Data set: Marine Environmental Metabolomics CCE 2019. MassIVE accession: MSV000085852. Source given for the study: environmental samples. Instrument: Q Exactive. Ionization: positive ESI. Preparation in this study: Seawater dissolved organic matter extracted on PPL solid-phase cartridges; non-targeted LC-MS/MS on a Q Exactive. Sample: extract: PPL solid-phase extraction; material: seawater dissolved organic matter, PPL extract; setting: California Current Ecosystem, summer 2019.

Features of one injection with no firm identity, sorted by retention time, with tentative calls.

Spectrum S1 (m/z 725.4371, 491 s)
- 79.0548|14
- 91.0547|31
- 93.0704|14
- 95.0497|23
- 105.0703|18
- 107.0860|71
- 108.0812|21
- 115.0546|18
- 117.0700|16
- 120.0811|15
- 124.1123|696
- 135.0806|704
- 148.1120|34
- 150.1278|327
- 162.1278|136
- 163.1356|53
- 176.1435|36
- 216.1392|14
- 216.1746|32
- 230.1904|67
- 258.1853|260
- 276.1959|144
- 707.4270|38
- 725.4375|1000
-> Candidate ion formulas, none certain: C41H61N2O9+ 0.56. If right, neutral C41H60N2O9, [M+H]+. Under C41H61N2O9+: assigned ions: 707.4270 C41H59N2O8+, 276.1959 C17H26NO2+, 258.1853 C17H24NO+, 230.1904 C16H24N+, 216.1746 C15H22N+, 176.1435 C12H18N+, 162.1278 C11H16N+, 150.1278 C10H16N+, 148.1120 C10H14N+, 135.0806 C9H11O+, 124.1123 C8H14N+, 107.0860 C8H11+, 91.0547 C7H7+. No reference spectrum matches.

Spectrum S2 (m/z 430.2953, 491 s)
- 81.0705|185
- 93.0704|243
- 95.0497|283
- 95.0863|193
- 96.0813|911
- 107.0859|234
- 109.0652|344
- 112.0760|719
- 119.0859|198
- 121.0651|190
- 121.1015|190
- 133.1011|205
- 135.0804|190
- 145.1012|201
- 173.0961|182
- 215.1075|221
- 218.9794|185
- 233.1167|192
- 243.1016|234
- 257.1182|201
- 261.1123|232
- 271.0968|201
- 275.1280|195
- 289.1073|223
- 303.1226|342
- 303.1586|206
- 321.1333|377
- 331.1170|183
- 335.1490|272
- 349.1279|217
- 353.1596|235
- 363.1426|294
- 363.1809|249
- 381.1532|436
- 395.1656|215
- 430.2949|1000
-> Composition C26H40NO4+; not identified further. This scan alone may not settle the call.
Fragment ions: m/z 81.0705 C6H9+; m/z 93.0704 C7H9+; m/z 95.0497 C6H7O+; m/z 95.0863 C7H11+; m/z 96.0813 C6H10N+; m/z 107.0859 C8H11+; m/z 109.0652 C7H9O+; m/z 112.0760 C6H10NO+; m/z 119.0859 C9H11+; m/z 121.0651 C8H9O+; m/z 121.1015 C9H13+; m/z 133.1011 C10H13+; m/z 135.0804 C9H11O+; m/z 145.1012 C11H13+; m/z 173.0961 C12H13O+; m/z 215.1075 C14H15O2+; m/z 243.1016 C15H15O3+; m/z 257.1182 C16H17O3+; m/z 261.1123 C15H17O4+; m/z 275.1280 C16H19O4+; m/z 430.2949 C26H40NO4+ precursor

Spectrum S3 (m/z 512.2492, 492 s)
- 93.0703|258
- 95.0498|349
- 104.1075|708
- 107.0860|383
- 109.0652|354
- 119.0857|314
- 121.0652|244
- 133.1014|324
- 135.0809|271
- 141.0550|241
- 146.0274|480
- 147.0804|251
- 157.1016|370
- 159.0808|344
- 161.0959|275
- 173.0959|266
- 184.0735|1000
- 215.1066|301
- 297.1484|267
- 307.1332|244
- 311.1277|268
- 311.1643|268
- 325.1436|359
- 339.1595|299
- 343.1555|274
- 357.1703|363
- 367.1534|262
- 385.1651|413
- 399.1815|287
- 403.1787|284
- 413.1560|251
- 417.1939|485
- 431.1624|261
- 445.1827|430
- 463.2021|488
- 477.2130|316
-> Mass differences fit H2O + NH3 to 477.2130. Fragments with one fitting formula: 157.1016 C12H13+, 141.0550 C7H9O3+, 135.0809 C9H11O+, 133.1014 C10H13+, 121.0652 C8H9O+, 119.0857 C9H11+, 109.0652 C7H9O+, 107.0860 C8H11+, 104.1075 C5H14NO+, 95.0498 C6H7O+, 93.0703 C7H9+. Formula: undetermined. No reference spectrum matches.

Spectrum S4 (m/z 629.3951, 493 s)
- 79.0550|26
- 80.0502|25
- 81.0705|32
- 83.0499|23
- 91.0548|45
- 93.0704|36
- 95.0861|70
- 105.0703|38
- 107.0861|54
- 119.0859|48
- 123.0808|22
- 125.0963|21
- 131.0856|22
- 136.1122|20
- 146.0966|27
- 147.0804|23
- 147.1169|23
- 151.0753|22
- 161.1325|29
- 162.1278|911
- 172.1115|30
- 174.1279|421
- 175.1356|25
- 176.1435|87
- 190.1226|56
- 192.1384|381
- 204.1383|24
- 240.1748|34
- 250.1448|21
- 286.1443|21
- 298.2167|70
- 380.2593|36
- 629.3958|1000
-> Fragments with one fitting formula: 174.1279 C12H16N+, 162.1278 C11H16N+, 119.0859 C9H11+, 107.0861 C8H11+, 95.0861 C7H11+. Candidate ion formulas, none certain: C39H53N2O5+ 0.44. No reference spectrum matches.

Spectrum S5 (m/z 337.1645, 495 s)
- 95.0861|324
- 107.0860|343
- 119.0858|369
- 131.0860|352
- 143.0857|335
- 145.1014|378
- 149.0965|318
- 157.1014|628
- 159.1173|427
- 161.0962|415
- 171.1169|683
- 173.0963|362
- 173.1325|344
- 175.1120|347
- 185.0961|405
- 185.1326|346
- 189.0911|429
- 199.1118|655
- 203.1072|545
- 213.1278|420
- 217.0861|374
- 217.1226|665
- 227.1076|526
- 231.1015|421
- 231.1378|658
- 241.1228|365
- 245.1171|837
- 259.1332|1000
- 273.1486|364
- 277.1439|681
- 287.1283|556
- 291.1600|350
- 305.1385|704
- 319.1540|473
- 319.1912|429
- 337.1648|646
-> C18H25O6+; most likely C18H24O6 as [M+H]+. No structure assigned.
Fragment ions: m/z 95.0861 C7H11+; m/z 107.0860 C8H11+; m/z 119.0858 C9H11+; m/z 131.0860 C10H11+; m/z 143.0857 C11H11+; m/z 145.1014 C11H13+; m/z 149.0965 C10H13O+; m/z 157.1014 C12H13+; m/z 159.1173 C12H15+; m/z 161.0962 C11H13O+; m/z 171.1169 C13H15+; m/z 173.0963 C12H13O+; m/z 173.1325 C13H17+; m/z 175.1120 C12H15O+; m/z 185.0961 C13H13O+; m/z 185.1326 C14H17+; m/z 189.0911 C12H13O2+; m/z 199.1118 C14H15O+; m/z 203.1072 C13H15O2+; m/z 213.1278 C15H17O+; m/z 217.0861 C13H13O3+; m/z 217.1226 C14H17O2+; m/z 227.1076 C15H15O2+; m/z 231.1015 C14H15O3+; m/z 231.1378 C15H19O2+; m/z 241.1228 C16H17O2+ loss of C2H8O4; m/z 245.1171 C15H17O3+ loss of C3H8O3; m/z 259.1332 C16H19O3+ loss of C2H6O3; m/z 273.1486 C17H21O3+ loss of CH2O2 + H2O; m/z 277.1439 C16H21O4+ loss of C2H4O2; m/z 287.1283 C17H19O4+ loss of CH6O2; m/z 291.1600 C17H23O4+ loss of CH2O2; m/z 305.1385 C17H21O5+ loss of CH4O; m/z 319.1540 C18H23O5+ loss of H2O; m/z 337.1648 C18H25O6+ precursor

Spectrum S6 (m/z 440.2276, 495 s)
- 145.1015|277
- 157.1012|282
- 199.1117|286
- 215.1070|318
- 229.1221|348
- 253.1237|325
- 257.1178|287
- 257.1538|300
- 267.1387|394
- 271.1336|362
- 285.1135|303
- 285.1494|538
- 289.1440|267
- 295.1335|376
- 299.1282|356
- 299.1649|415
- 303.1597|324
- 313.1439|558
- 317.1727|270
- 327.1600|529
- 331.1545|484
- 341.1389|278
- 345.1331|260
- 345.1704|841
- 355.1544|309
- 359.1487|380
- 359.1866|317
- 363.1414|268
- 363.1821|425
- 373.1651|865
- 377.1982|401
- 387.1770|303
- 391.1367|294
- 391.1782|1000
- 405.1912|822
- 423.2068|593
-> C22H34NO8+; most likely C22H30O8 as [M+NH4]+. No structure assigned.
Fragment ions: m/z 145.1015 C11H13+; m/z 157.1012 C12H13+; m/z 199.1117 C14H15O+; m/z 215.1070 C14H15O2+; m/z 229.1221 C15H17O2+; m/z 257.1538 C17H21O2+; m/z 289.1440 C17H21O4+; m/z 295.1335 C19H19O3+; m/z 299.1649 C19H23O3+; m/z 303.1597 C18H23O4+; m/z 313.1439 C19H21O4+; m/z 327.1600 C20H23O4+; m/z 331.1545 C19H23O5+; m/z 341.1389 C20H21O5+ loss of C2H13NO3; m/z 345.1331 C19H21O6+ loss of C3H13NO2; m/z 345.1704 C20H25O5+ loss of C2H9NO3; m/z 355.1544 C21H23O5+ loss of CH11NO3; m/z 359.1866 C21H27O5+ loss of CH7NO3; m/z 363.1821 C20H27O6+ loss of C2H7NO2; m/z 373.1651 C21H25O6+ loss of CH9NO2; m/z 377.1982 C21H29O6+ loss of CH5NO2; m/z 405.1912 C22H29O7+ loss of H2O + NH3

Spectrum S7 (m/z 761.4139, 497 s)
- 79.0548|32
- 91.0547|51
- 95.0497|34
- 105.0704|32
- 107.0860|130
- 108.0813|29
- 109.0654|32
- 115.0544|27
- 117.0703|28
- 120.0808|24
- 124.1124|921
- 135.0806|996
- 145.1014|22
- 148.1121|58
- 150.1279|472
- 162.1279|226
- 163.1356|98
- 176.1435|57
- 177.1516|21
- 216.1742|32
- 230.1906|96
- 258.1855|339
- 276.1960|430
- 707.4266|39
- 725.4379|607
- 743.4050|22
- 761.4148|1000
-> Mass differences fit HCl to 725.4379. Fragments with one fitting formula: 162.1279 C11H16N+, 150.1279 C10H16N+, 148.1121 C10H14N+, 135.0806 C9H11O+, 124.1124 C8H14N+, 107.0860 C8H11+, 91.0547 C7H7+. Formula: undetermined. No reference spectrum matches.

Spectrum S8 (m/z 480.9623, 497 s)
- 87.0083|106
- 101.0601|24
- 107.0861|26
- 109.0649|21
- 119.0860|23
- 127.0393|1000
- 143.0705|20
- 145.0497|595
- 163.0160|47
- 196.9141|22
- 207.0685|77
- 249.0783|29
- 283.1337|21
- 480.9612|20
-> Fragments with one fitting formula: 127.0393 C6H7O3+, 87.0083 C3H3O3+. Formula: undetermined. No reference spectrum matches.

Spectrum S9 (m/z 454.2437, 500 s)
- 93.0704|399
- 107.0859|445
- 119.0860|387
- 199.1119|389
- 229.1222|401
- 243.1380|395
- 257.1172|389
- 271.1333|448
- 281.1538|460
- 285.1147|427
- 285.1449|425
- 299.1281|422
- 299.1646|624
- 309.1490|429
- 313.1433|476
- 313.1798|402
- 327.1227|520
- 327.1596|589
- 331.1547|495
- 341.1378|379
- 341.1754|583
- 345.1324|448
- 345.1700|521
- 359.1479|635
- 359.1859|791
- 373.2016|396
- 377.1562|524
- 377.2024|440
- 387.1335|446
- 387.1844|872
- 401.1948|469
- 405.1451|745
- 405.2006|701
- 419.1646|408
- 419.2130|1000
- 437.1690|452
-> Composition C23H36NO8+; not identified further. This scan alone may not settle the call.

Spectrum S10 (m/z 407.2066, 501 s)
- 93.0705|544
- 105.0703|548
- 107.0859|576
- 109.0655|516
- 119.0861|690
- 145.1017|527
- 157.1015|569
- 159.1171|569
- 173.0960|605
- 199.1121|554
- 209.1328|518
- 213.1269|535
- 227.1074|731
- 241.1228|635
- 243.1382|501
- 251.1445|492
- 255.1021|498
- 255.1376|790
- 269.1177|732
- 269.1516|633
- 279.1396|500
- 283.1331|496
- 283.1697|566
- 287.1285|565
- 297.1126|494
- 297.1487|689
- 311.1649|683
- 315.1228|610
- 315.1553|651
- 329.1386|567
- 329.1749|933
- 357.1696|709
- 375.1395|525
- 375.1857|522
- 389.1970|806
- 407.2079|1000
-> C22H31O7+; most likely C22H30O7 as [M+H]+. No structure assigned.
Fragment ions: m/z 93.0705 C7H9+; m/z 105.0703 C8H9+; m/z 107.0859 C8H11+; m/z 109.0655 C7H9O+; m/z 119.0861 C9H11+; m/z 145.1017 C11H13+; m/z 157.1015 C12H13+; m/z 159.1171 C12H15+; m/z 173.0960 C12H13O+; m/z 199.1121 C14H15O+; m/z 209.1328 C16H17+; m/z 227.1074 C15H15O2+; m/z 241.1228 C16H17O2+; m/z 243.1382 C16H19O2+; m/z 279.1396 C19H19O2+; m/z 283.1697 C19H23O2+; m/z 287.1285 C17H19O4+; m/z 297.1487 C19H21O3+; m/z 311.1649 C20H23O3+ loss of C2H8O4; m/z 329.1386 C19H21O5+ loss of C3H10O2; m/z 329.1749 C20H25O4+ loss of C2H6O3; m/z 357.1696 C21H25O5+ loss of CH6O2; m/z 389.1970 C22H29O6+ loss of H2O; m/z 407.2079 C22H31O7+ precursor

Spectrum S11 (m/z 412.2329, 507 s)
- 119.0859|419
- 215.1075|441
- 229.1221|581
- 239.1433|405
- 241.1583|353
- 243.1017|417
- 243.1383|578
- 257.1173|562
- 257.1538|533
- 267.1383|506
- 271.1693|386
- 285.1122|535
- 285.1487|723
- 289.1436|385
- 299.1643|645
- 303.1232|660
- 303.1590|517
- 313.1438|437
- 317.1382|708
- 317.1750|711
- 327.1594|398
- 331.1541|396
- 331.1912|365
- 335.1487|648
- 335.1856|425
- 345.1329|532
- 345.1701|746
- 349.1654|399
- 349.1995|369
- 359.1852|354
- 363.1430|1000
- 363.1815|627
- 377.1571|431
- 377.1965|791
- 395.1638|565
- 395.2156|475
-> C21H34NO7+; most likely C21H30O7 as [M+NH4]+. No structure assigned.

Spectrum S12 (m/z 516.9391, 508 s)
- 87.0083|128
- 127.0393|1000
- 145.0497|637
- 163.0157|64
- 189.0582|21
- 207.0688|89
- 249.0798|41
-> Fragments with one fitting formula: 127.0393 C6H7O3+, 87.0083 C3H3O3+. Formula: undetermined. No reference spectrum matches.

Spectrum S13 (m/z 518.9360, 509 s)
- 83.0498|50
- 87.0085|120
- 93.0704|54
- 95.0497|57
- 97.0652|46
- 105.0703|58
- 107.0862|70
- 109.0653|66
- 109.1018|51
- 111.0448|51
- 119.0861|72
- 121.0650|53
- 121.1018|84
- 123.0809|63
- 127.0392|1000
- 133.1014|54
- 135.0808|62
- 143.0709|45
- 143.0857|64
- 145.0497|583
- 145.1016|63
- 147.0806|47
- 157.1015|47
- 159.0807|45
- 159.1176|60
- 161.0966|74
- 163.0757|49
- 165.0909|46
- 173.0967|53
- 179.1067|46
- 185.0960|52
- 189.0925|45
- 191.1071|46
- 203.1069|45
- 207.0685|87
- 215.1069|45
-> Fragments with one fitting formula: 159.1176 C12H15+, 145.1016 C11H13+, 143.0857 C11H11+, 135.0808 C9H11O+, 133.1014 C10H13+, 127.0392 C6H7O3+, 123.0809 C8H11O+, 121.1018 C9H13+, 121.0650 C8H9O+, 119.0861 C9H11+, 111.0448 C6H7O2+, 109.1018 C8H13+, 109.0653 C7H9O+, 107.0862 C8H11+, 105.0703 C8H9+, 95.0497 C6H7O+, 93.0704 C7H9+, 87.0085 C3H3O3+. Formula: undetermined. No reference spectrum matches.

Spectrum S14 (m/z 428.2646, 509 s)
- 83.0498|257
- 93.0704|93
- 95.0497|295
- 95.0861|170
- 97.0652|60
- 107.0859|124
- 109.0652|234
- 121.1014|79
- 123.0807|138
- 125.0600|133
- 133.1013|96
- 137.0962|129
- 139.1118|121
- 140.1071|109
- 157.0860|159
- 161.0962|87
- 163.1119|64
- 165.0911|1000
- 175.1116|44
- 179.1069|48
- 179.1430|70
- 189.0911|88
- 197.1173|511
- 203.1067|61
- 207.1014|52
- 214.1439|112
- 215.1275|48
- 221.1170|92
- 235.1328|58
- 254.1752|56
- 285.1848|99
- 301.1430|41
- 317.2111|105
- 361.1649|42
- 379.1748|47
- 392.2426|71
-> C22H38NO7+; most likely C22H37NO7 as [M+H]+. No structure assigned.
Fragment ions: m/z 83.0498 C5H7O+; m/z 93.0704 C7H9+; m/z 95.0497 C6H7O+; m/z 95.0861 C7H11+; m/z 97.0652 C6H9O+; m/z 107.0859 C8H11+; m/z 109.0652 C7H9O+; m/z 121.1014 C9H13+; m/z 123.0807 C8H11O+; m/z 125.0600 C7H9O2+; m/z 133.1013 C10H13+; m/z 137.0962 C9H13O+; m/z 139.1118 C9H15O+; m/z 140.1071 C8H14NO+; m/z 157.0860 C8H13O3+; m/z 161.0962 C11H13O+; m/z 163.1119 C11H15O+; m/z 165.0911 C10H13O2+; m/z 175.1116 C12H15O+; m/z 179.1069 C11H15O2+; m/z 179.1430 C12H19O+; m/z 189.0911 C12H13O2+; m/z 197.1173 C11H17O3+; m/z 203.1067 C13H15O2+; m/z 207.1014 C12H15O3+; m/z 214.1439 C11H20NO3+; m/z 215.1275 C11H19O4+; m/z 221.1170 C13H17O3+; m/z 235.1328 C14H19O3+; m/z 254.1752 C14H24NO3+; m/z 317.2111 C20H29O3+

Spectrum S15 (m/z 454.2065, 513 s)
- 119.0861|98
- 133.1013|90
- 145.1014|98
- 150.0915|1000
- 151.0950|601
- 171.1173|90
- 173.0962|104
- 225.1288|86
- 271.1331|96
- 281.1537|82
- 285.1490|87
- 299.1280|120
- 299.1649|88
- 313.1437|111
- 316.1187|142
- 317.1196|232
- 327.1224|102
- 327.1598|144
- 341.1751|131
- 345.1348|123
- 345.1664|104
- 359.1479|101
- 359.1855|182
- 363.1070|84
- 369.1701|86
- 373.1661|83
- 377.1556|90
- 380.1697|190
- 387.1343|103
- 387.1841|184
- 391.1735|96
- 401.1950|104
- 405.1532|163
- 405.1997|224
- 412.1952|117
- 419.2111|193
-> Composition C22H32NO9+; not identified further. This scan alone may not settle the call.
